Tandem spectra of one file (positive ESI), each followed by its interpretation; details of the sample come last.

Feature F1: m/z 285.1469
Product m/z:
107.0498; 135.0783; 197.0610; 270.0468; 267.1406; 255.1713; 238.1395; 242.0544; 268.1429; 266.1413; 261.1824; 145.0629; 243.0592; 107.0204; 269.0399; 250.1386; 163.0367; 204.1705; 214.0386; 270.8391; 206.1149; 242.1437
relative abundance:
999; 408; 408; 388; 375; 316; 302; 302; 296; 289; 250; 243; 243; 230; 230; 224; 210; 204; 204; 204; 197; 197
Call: Best ion formula, uncertain: C18H21O3+. Some main peaks are unassigned, so the spectrum may be mixed. Elutes at 3.9 min.

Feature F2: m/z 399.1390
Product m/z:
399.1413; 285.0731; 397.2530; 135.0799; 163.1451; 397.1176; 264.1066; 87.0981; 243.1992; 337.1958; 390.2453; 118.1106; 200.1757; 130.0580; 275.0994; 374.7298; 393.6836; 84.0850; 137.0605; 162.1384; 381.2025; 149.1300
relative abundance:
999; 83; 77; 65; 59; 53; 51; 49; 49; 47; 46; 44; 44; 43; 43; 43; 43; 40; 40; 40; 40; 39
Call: Best ion formula, uncertain: C20H24NaO7+. Elutes at 3.9 min.

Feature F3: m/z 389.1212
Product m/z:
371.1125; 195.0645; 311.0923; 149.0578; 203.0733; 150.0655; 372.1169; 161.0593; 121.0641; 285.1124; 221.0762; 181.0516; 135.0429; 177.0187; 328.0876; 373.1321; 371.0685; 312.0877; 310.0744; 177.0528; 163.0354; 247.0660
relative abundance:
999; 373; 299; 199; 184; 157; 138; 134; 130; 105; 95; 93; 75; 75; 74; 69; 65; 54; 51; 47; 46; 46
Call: Ion C20H21O8+, likely [M+H]+ of C20H20O8; structure open. Elutes at 4.0 min.
Annotated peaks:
  121.0641 C8H9O+
  135.0429 C8H7O2+
  149.0578 C9H9O2+
  161.0593 C10H9O2+
  177.0187 C9H5O4+
  177.0528 C10H9O3+
  195.0645 C10H11O4+
  285.1124 C17H17O4+
  311.0923 C18H15O5+ (C2H6O3 lost)
  371.1125 C20H19O7+ (H2O lost)

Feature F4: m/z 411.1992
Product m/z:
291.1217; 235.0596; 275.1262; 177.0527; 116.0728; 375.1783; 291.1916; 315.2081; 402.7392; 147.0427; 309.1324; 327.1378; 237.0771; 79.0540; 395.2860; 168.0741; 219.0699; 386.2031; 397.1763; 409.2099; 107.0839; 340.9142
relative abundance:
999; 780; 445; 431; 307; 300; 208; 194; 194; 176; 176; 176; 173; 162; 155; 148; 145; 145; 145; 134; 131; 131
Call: Best ion formula, uncertain: C21H31O8+. This scan alone may not settle the call. Elutes at 3.8 min.
Annotated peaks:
  79.0540 C6H7+
  107.0839 C8H11+
  147.0427 C9H7O2+
  177.0527 C10H9O3+
  235.0596 C12H11O5+
  275.1262 C16H19O4+
  291.1217 C16H19O5+
  291.1916 C18H27O3+
  309.1324 C16H21O6+
  375.1783 C21H27O6+ (2 H2O lost)

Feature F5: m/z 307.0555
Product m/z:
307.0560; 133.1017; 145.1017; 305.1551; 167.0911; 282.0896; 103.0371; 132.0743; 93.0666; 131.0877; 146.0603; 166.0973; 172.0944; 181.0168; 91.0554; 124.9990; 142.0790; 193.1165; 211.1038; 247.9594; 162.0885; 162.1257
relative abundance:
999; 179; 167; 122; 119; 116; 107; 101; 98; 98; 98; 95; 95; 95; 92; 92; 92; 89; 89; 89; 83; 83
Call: Best ion formula, uncertain: C16H12NaO5+. This ion alone may not settle the call. Elutes at 3.9 min.

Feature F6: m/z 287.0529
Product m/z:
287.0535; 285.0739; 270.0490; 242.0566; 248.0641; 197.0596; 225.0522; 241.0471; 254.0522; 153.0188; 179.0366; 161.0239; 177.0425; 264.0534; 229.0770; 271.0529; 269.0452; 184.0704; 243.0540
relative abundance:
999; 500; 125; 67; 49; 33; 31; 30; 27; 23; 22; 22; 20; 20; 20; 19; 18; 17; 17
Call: Best ion formula, uncertain: C15H11O6+. Elutes at 4.1 min.

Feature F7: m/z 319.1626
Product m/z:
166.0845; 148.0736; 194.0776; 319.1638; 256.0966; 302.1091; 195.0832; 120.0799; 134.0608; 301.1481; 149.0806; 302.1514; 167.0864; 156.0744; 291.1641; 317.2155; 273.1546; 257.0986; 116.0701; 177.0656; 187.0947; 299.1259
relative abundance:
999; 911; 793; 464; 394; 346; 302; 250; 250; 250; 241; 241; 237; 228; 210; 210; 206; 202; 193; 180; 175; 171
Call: Best ion formula, uncertain: C17H23N2O4+. This scan alone may not settle the call. Elutes at 3.7 min.

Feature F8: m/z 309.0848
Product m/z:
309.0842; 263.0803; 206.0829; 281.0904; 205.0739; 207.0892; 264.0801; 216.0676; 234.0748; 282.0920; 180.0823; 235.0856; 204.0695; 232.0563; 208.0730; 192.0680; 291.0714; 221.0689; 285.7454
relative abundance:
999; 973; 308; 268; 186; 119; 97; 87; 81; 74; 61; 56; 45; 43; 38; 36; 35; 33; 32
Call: Likely Flazin, O=C(O)c1cc2c([nH]c3ccccc32)c(-c2ccc(CO)o2)n1 (C17H12N2O4, [M+H]+). Elutes at 4.0 min.
Annotated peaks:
  205.0739 C14H9N2+
  207.0892 C14H11N2+
  235.0856 C15H11N2O+ (C2H2O3 lost)
  263.0803 C16H11N2O2+ (CH2O2 lost)
  281.0904 C16H13N2O3+ (CO lost)
  309.0842 C17H13N2O4+ (precursor)
Candidates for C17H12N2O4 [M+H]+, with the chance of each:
  Flazin, O=C(O)c1cc2c([nH]c3ccccc32)c(-c2ccc(CO)o2)n1 (0.79)
  not listed (0.21)

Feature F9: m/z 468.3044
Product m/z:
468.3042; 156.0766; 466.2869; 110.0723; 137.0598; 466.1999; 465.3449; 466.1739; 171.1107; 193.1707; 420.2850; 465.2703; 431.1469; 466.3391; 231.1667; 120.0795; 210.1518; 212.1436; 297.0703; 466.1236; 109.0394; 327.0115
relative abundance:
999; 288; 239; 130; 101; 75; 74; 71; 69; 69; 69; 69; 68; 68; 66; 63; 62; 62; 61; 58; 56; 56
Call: Best ion formula, uncertain: C24H42N3O6+. This scan alone may not settle the call. Elutes at 3.9 min.

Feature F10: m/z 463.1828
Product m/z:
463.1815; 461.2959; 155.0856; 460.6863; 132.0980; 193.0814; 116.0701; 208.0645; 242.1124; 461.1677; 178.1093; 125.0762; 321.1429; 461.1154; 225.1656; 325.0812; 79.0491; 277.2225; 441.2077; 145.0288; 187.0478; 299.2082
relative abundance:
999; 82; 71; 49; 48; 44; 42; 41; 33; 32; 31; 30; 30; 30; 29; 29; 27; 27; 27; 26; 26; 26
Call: The ion is C24H28N2NaO6+. This ion alone may not settle the call. Elutes at 4.0 min.

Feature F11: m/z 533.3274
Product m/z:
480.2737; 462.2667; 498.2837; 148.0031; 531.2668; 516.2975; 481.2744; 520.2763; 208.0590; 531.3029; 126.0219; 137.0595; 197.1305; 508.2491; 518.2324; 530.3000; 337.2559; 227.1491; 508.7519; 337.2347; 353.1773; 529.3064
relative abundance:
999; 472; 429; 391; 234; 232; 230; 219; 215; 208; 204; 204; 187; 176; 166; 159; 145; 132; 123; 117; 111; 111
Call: Tentatively taurohyocholic acid, CC(CCC(=O)NCCS(=O)(=O)O)C1CCC2C3C(O)C(O)C4CC(O)CCC4(C)C3CCC12C or a related isomer (C26H45NO7S, [M+NH4]+). This scan alone may not settle the call. Elutes at 4.1 min.
Annotated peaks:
  126.0219 C2H8NO3S+
  137.0595 C8H9O2+
  197.1305 C15H17+
  208.0590 C10H10NO4+
  337.2347 C20H33O4+
  462.2667 C26H40NO4S+ (H9NO3 lost)
  480.2737 C26H42NO5S+ (2 H2O + NH3 lost)
  498.2837 C26H44NO6S+ (H2O + NH3 lost)
  516.2975 C26H46NO7S+ (NH3 lost)
Candidates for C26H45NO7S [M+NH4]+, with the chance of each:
  taurohyocholic acid, CC(CCC(=O)NCCS(=O)(=O)O)C1CCC2C3C(O)C(O)C4CC(O)CCC4(C)C3CCC12C (0.12)
  not listed (0.88)

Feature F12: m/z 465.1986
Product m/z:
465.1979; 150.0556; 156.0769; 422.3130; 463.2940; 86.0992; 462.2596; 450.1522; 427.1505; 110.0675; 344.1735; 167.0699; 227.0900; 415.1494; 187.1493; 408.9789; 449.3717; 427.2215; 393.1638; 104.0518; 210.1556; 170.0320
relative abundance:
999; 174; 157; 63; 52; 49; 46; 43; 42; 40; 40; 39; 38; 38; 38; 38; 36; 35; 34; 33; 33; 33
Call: The ion is C24H30N2NaO6+. This ion alone may not settle the call. Elutes at 3.8 min.

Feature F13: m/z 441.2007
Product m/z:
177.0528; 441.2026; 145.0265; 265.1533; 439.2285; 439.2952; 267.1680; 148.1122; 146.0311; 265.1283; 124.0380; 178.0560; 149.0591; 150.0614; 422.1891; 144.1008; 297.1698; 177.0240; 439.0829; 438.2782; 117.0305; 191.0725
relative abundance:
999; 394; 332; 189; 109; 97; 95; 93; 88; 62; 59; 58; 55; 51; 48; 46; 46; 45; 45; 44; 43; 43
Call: [M+H]+ of C24H28N2O6; best candidate, uncertain: Diferuloyl putrescine, COc1cc(C=CC(=O)NCCCCNC(=O)C=Cc2ccc(O)c(OC)c2)ccc1O. Elutes at 3.9 min.
Annotated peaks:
  124.0380 C6H6NO2+
  144.1008 C7H14NO2+
  145.0265 C9H5O2+
  148.1122 C10H14N+
  149.0591 C9H9O2+
  177.0528 C10H9O3+
  265.1533 C14H21N2O3+
  267.1680 C14H23N2O3+
  297.1698 C16H25O5+
  441.2026 C24H29N2O6+ (precursor)
Candidates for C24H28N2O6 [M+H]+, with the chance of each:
  Diferuloyl putrescine, COc1cc(C=CC(=O)NCCCCNC(=O)C=Cc2ccc(O)c(OC)c2)ccc1O (0.52)
  COc1cc(C=CC(=O)N(CCCCN)C(=O)C=Cc2ccc(O)c(OC)c2)ccc1O (0.09)
  COc1cc(C=CC(=O)C(N)CCC(N)C(=O)C=Cc2ccc(O)c(OC)c2)ccc1O (0.04)
  not listed (0.35)

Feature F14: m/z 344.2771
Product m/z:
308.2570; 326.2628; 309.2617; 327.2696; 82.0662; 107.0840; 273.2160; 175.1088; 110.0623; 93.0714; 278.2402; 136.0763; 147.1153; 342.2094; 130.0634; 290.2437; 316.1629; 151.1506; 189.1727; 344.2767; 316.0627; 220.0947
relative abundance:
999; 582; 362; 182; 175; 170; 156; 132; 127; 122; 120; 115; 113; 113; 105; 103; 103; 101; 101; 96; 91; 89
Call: Best ion formula, uncertain: C19H38NO4+. Elutes at 4.2 min.
Annotated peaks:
  107.0840 C8H11+
  130.0634 C9H8N+
  136.0763 C8H10NO+
  147.1153 C11H15+
  308.2570 C19H34NO2+ (2 H2O lost)
  344.2767 C19H38NO4+ (precursor)

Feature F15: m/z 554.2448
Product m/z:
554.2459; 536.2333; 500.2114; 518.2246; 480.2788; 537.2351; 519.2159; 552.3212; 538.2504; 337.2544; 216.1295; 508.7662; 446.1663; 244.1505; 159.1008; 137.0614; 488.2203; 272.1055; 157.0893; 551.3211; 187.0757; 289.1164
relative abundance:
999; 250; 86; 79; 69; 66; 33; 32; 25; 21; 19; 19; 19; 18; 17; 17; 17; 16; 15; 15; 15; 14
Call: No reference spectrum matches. Formula candidates: C30H37FN3O4S+ (81% of fragment height). Mass differences fit H2O to 536.2333, 2 H2O to 518.2246, 3 H2O to 500.2114. Elutes at 4.1 min.

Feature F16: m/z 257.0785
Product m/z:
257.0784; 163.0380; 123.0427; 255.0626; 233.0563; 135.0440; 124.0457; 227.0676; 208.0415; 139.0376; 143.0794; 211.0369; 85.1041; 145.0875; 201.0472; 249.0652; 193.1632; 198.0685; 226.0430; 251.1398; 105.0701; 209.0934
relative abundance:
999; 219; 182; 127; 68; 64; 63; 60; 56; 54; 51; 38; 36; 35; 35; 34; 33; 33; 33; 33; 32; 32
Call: The ion is C15H13O4+. This scan alone may not settle the call. Elutes at 3.8 min.

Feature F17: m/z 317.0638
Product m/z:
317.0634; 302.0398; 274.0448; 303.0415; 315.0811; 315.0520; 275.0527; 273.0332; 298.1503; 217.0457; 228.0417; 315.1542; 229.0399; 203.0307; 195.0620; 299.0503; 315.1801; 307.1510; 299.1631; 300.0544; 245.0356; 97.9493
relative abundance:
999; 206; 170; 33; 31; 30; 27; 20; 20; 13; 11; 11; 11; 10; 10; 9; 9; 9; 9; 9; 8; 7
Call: The ion is C16H13O7+. This scan alone may not settle the call. Elutes at 4.1 min.
Annotated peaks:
  275.0527 C14H11O6+ (C2H2O lost)
  317.0634 C16H13O7+ (precursor)

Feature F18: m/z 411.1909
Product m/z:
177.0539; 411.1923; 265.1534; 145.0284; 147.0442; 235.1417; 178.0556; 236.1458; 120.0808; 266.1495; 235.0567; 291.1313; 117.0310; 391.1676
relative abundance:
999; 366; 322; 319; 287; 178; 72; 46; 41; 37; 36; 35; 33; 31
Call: Likely COc1cc(C=CC(=O)NCCCCNC(=O)C=Cc2ccc(O)cc2)ccc1O (C23H26N2O5, [M+H]+). Elutes at 4.0 min.
Annotated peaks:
  120.0808 C8H10N+
  145.0284 C9H5O2+
  147.0442 C9H7O2+ coumaroyl acylium
  177.0539 C10H9O3+ feruloyl acylium
  235.1417 C13H19N2O2+ (piece *NCCCCNC(=O)C=Cc1ccc(O)cc1)
  265.1534 C14H21N2O3+
  411.1923 C23H27N2O5+ (precursor)
Candidates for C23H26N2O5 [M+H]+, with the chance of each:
  COc1cc(C=CC(=O)NCCCCNC(=O)C=Cc2ccc(O)cc2)ccc1O (0.70)
  Coumaroyl feruloylputrescine, COc1cc(C=CC(=O)N(CCCCN)C(=O)C=Cc2ccc(O)cc2)ccc1O (0.04)
  not listed (0.26)

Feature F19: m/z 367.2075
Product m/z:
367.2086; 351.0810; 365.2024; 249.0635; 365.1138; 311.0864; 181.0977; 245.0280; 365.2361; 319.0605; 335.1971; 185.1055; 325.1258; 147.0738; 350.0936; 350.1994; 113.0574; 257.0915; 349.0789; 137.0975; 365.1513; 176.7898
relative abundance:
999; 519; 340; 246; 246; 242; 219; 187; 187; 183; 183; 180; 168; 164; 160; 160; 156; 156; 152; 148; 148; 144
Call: Best ion formula, uncertain: C20H31O6+. This scan alone may not settle the call. Some main peaks are unassigned, so the spectrum may be mixed. Elutes at 3.8 min.

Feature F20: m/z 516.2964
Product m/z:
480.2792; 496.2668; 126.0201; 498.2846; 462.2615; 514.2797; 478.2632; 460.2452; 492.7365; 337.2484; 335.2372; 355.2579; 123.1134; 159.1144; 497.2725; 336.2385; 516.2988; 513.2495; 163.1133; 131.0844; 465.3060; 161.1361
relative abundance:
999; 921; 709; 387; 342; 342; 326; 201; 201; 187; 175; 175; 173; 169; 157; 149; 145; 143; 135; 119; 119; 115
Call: Likely taurohyocholic acid, CC(CCC(=O)NCCS(=O)(=O)O)C1CCC2C3C(O)C(O)C4CC(O)CCC4(C)C3CCC12C or a close isomer (C26H45NO7S, [M+H]+). Elutes at 4.3 min.
Annotated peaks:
  126.0201 C2H8NO3S+
  131.0844 C10H11+
  161.1361 C9H21S+
  163.1133 C8H19OS+
  336.2385 C16H34NO6+
  337.2484 C24H33O+
  355.2579 C24H35O2+
  480.2792 C26H42NO5S+ (2 H2O lost)
  498.2846 C26H44NO6S+ (H2O lost)
  516.2988 C26H46NO7S+ (precursor)
Candidates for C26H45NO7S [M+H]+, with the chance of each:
  taurohyocholic acid, CC(CCC(=O)NCCS(=O)(=O)O)C1CCC2C3C(O)C(O)C4CC(O)CCC4(C)C3CCC12C (0.24)
  CC(CCC(=O)NCCS(=O)(=O)O)C1CCC2C3CC(O)C4CC(O)CCC4(C)C3CC(O)C12C (0.05)
  CC(CCC(=O)NCCS(=O)(=O)O)C1CCC2C3(O)CCC4CC(O)CCC4(C)C3CC(O)C12C (0.03)
  not listed (0.68)

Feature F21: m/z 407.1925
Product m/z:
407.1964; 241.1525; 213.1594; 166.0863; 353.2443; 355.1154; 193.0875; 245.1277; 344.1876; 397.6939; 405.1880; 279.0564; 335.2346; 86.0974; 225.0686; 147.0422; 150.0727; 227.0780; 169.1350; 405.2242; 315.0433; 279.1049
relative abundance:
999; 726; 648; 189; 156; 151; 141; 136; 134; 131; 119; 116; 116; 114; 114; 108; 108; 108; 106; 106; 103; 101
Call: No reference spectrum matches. No formula scored well. Small ions: 86.0974 C5H12N+. Often a marker: 86.0974 (leucine or isoleucine immonium); isomers are possible. Elutes at 3.8 min.

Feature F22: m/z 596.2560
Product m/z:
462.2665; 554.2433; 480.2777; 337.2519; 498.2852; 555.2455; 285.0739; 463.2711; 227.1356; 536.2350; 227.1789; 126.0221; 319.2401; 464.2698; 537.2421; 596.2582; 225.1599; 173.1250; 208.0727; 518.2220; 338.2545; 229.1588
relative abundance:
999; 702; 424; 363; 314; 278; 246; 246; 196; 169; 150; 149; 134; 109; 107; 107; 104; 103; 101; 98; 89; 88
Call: Tentatively 3-Sulfocholyltaurine, CC(CCC(=O)NCCS(=O)(=O)O)C1CCC2C3C(O)CC4CC(OS(=O)(=O)O)CCC4(C)C3CC(O)C12C or a related isomer (C26H45NO10S2, [M+H]+). Likely class: Steroids and steroid derivatives. Elutes at 4.0 min.
Annotated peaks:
  126.0221 C2H8NO3S+
  208.0727 C14H10NO+
  227.1789 C17H23+
  319.2401 C24H31+
  498.2852 C26H44NO6S+ (H2O4S lost)
  518.2220 C24H40NO7S2+ (C2H6O3 lost)
  536.2350 C24H42NO8S2+ (C2H4O2 lost)
  554.2433 C24H44NO9S2+ (C2H2O lost)
  596.2582 C26H46NO10S2+ (precursor)
Candidates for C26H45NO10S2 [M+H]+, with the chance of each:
  3-Sulfocholyltaurine, CC(CCC(=O)NCCS(=O)(=O)O)C1CCC2C3C(O)CC4CC(OS(=O)(=O)O)CCC4(C)C3CC(O)C12C (0.19)
  not listed (0.81)

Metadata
Sample origin: Mus musculus
Mass spectrometer: maXis
Study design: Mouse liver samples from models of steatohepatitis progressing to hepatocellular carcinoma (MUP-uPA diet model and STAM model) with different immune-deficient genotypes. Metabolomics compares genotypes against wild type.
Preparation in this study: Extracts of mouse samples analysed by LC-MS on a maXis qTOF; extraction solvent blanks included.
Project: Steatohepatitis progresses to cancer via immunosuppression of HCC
